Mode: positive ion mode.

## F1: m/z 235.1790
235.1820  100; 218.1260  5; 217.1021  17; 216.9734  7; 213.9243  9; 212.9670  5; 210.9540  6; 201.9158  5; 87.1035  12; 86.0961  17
Ion formula probably C14H23N2O+. It comes off at 0.8 min.

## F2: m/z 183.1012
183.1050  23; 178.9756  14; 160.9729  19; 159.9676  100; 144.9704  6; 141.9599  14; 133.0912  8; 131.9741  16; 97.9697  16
Reads as inorganic or metal-containing ion. (p = 0.80). It comes off at 0.9 min.

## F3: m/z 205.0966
195.9776  6; 189.0759  28; 188.0703  100 C11H10NO2+; 187.0000  8; 186.9520  9; 173.0057  9; 170.0913  9; 151.0726  12; 146.0543  11; 132.0726  13
C11H13N2O2+; most likely C11H12N2O2 as [M+H]+. No structure assigned. (p = 0.72). It comes off at 1.0 min.

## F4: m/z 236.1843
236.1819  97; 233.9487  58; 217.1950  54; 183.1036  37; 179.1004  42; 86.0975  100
Ion formula probably C14H23N2O+. What was isolated is the M+1 isotope of that ion. It comes off at 1.2 min.

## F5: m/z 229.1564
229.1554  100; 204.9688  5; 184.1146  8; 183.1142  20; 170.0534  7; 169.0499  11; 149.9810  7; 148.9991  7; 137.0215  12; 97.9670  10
Ion formula C11H21N2O3+; adduct and structure open. This scan alone may not settle the call. It comes off at 1.4 min.

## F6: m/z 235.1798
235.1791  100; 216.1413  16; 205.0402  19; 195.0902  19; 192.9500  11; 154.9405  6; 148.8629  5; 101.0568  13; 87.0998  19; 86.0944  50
C14H23N2O+; most likely C14H22N2O as [M+H]+. No structure assigned. Much of the strong signal is not assigned to this ion. It comes off at 1.5 min.

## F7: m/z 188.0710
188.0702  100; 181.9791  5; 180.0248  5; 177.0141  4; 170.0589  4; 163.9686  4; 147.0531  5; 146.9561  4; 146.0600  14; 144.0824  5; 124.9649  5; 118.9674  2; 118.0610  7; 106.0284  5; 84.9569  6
Ion formula C11H10NO2+; adduct and structure open. It comes off at 1.8 min.

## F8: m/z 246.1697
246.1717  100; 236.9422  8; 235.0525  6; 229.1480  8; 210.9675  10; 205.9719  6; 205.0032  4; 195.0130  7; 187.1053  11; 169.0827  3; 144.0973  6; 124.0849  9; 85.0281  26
Ion formula probably C12H24NO4+. It comes off at 2.3 min.

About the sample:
Sample origin: Homo sapiens
Mass spectrometer: maXis
Study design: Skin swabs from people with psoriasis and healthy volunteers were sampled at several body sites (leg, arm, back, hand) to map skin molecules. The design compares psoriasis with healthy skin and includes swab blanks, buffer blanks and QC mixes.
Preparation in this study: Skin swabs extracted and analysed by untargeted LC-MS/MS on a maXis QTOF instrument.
Sample metadata: clinical group: psoriasis; material: skin swab
Data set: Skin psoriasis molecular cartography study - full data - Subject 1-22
Keywords: Skin, Psoriasis
